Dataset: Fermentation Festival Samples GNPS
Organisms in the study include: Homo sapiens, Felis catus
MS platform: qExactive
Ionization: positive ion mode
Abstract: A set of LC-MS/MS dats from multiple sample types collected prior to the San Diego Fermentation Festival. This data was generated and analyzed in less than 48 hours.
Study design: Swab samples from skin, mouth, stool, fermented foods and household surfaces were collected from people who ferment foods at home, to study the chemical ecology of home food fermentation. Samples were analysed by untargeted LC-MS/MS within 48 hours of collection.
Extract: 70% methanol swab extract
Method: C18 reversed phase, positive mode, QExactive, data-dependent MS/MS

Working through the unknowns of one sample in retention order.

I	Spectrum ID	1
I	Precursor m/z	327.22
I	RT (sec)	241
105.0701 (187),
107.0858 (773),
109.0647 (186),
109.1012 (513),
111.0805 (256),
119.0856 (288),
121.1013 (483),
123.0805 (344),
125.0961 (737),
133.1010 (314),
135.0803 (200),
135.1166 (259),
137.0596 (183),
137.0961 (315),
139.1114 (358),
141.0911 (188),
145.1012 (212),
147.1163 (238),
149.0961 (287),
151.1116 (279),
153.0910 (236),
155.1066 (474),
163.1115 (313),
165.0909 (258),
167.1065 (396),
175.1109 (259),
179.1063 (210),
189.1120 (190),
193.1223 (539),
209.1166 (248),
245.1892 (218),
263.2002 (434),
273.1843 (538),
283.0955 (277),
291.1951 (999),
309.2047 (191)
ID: Fragments with one fitting formula: 163.1115 C11H15O+, 151.1116 C10H15O+, 149.0961 C10H13O+, 147.1163 C11H15+, 139.1114 C9H15O+, 137.0961 C9H13O+, 135.1166 C10H15+, 135.0803 C9H11O+, 133.1010 C10H13+, 125.0961 C8H13O+, 123.0805 C8H11O+, 119.0856 C9H11+, 111.0805 C7H11O+, 109.1012 C8H13+, 109.0647 C7H9O+, 107.0858 C8H11+, 105.0701 C8H9+. No confident formula. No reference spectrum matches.

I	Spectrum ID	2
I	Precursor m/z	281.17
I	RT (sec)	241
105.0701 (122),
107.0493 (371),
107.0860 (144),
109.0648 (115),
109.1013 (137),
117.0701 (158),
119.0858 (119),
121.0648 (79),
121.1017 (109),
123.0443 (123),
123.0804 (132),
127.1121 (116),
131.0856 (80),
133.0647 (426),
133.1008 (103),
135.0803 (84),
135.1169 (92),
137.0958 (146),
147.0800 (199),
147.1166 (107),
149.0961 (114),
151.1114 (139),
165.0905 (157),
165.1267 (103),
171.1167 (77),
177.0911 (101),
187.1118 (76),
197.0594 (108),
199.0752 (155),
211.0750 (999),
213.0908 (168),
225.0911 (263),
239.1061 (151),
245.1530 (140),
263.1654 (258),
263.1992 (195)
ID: Fragments with one fitting formula: 149.0961 C10H13O+, 135.1169 C10H15+, 135.0803 C9H11O+, 131.0856 C10H11+, 127.1121 C8H15O+, 123.0804 C8H11O+, 121.0648 C8H9O+, 119.0858 C9H11+, 117.0701 C9H9+, 109.1013 C8H13+, 109.0648 C7H9O+, 107.0860 C8H11+, 107.0493 C7H7O+, 105.0701 C8H9+. No confident formula. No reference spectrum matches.

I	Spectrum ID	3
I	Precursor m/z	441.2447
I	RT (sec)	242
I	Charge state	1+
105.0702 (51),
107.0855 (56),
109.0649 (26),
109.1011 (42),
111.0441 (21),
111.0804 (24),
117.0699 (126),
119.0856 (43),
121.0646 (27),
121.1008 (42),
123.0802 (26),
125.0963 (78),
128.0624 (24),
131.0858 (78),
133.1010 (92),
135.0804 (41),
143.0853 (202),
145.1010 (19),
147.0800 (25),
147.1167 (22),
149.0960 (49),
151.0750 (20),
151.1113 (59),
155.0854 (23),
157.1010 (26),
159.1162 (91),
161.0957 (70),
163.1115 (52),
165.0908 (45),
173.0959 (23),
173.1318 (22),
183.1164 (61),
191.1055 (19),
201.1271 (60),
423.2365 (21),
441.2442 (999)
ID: Fragments with one fitting formula: 173.1318 C13H17+, 163.1115 C11H15O+, 159.1162 C12H15+, 157.1010 C12H13+, 155.0854 C12H11+, 149.0960 C10H13O+, 147.1167 C11H15+, 145.1010 C11H13+, 143.0853 C11H11+, 135.0804 C9H11O+, 133.1010 C10H13+, 131.0858 C10H11+, 125.0963 C8H13O+, 123.0802 C8H11O+, 121.0646 C8H9O+, 119.0856 C9H11+, 117.0699 C9H9+, 111.0804 C7H11O+, 111.0441 C6H7O2+, 109.1011 C8H13+, 109.0649 C7H9O+, 107.0855 C8H11+, 105.0702 C8H9+. No confident formula. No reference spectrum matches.
